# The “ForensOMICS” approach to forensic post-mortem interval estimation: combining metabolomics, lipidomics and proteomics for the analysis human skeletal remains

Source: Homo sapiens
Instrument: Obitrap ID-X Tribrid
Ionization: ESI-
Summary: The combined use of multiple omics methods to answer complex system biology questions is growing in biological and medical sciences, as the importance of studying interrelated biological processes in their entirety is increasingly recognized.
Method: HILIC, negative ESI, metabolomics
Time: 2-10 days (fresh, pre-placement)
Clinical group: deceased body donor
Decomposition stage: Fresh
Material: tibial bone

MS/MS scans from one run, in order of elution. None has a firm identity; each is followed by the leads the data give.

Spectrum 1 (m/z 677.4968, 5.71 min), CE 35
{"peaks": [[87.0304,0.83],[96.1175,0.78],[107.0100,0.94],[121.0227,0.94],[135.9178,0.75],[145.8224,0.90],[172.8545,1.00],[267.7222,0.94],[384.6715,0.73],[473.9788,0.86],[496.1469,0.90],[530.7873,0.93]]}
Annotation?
Ion formula probably C40H69O8-. A better scan would help confirm this. Some main peaks are unassigned, so the spectrum may be mixed.

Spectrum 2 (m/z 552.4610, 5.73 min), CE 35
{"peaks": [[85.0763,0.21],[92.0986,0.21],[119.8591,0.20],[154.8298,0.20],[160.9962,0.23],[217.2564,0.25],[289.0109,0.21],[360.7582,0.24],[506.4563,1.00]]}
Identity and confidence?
Ion formula probably C33H62NO5-. Some main peaks are unassigned, so the spectrum may be mixed.

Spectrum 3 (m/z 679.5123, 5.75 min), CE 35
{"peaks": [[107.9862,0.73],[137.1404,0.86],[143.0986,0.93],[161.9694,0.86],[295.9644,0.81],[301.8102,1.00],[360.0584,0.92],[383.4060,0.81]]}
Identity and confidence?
Ion formula probably C40H71O8-. A better scan would help confirm this. Some main peaks are unassigned, so the spectrum may be mixed.

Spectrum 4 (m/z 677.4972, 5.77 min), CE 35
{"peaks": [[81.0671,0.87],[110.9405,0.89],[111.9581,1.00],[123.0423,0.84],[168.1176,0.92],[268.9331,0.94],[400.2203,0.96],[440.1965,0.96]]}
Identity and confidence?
Ion formula probably C40H69O8-. A better scan would help confirm this. Some main peaks are unassigned, so the spectrum may be mixed.

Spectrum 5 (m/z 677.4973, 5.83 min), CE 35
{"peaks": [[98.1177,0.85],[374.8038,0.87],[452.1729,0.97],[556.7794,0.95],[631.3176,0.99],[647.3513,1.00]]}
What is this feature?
Ion formula probably C40H69O8-. A better scan would help confirm this. Some main peaks are unassigned, so the spectrum may be mixed.

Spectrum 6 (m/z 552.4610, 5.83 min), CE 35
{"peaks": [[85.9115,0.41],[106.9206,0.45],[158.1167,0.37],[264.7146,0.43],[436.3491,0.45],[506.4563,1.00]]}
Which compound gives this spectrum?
Ion formula probably C33H62NO5-. Some main peaks are unassigned, so the spectrum may be mixed.

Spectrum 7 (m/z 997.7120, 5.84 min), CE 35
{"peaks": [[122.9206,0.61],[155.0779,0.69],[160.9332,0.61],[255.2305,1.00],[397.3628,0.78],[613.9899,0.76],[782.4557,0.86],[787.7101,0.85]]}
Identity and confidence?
A weak lead: PI O-47:4, C56H103O12P, [M-H]-. Some main peaks are unassigned, so the spectrum may be mixed.

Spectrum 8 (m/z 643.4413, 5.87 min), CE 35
{"peaks": [[118.9992,0.14,"C3H3O5-"],[165.0911,0.20,"C10H13O2-"],[181.0862,0.72,"C10H13O3-"],[209.0815,0.23,"C11H13O4-"],[293.8106,0.14],[299.3431,0.16],[302.7603,0.14],[303.0684,0.15,"C12H15O9-"],[308.7538,0.17],[418.8814,0.18],[451.3767,1.00,"C28H51O4-"],[465.2744,0.19],[479.3730,0.27,"C29H51O5-"],[507.3186,0.21,"C25H47O10-"],[597.3686,0.27]]}
Which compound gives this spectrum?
Ion formula probably C35H63O10-. (p = 0.61)

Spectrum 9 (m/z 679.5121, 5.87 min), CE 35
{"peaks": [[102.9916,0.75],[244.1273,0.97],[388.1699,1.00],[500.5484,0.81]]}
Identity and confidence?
Ion formula probably C40H71O8-. A better scan would help confirm this. Some main peaks are unassigned, so the spectrum may be mixed.

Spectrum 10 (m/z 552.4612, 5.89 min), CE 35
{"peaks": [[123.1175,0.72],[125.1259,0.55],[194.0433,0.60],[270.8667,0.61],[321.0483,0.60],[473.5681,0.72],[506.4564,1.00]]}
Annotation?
Ion formula probably C33H62NO5-. Some main peaks are unassigned, so the spectrum may be mixed.

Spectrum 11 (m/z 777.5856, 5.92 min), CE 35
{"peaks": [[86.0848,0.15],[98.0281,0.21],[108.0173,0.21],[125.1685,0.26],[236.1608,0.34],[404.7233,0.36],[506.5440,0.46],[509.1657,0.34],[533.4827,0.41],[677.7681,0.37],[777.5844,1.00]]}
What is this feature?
The ion is C46H81O9-. A better scan would help confirm this.

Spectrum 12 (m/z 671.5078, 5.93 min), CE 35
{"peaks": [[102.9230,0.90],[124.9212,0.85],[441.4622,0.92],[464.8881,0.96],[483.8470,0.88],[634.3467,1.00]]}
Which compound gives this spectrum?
Reads as inorganic or metal-containing ion. (p = 0.65)

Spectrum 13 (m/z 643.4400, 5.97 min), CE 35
{"peaks": [[137.0964,0.16,"C9H13O-"],[165.0915,0.22,"C10H13O2-"],[181.0860,0.56,"C10H13O3-"],[192.9261,0.15],[203.9610,0.13],[301.7111,0.14],[310.1372,0.15],[314.2624,0.13],[406.2142,0.14],[451.3772,1.00,"C28H51O4-"],[465.2719,0.23,"C22H41O10-"],[479.3707,0.14,"C29H51O5-"],[507.3188,0.20,"C25H47O10-"],[597.3699,0.31]]}
Which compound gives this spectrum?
Ion formula probably C35H63O10-. (p = 0.61)

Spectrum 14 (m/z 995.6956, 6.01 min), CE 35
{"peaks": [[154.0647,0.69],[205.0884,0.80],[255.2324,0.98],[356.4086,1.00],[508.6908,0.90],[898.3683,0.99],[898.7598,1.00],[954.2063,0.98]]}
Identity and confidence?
Ion formula probably C56H100O12P-. A better scan would help confirm this. Some main peaks are unassigned, so the spectrum may be mixed.

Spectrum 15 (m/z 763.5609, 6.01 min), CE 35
{"peaks": [[168.0419,0.24,"C4H11NO4P-"],[627.5174,0.35],[699.5558,0.02],[701.5385,0.03],[703.5363,1.00,"C38H76N2O7P-"],[717.5673,0.19],[746.8014,0.02],[763.5597,0.03,"C40H80N2O9P- (precursor)"]]}
What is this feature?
Probably SM 34:1;O3, C39H79N2O7P, as [M+HCOO]-. A better scan would help confirm this. (p = 0.72)

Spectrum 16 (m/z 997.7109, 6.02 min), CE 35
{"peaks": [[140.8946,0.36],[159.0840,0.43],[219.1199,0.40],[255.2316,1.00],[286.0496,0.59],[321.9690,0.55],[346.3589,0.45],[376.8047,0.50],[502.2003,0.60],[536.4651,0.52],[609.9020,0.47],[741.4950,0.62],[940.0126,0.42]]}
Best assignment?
A weak lead: PI O-47:4, C56H103O12P, [M-H]-.
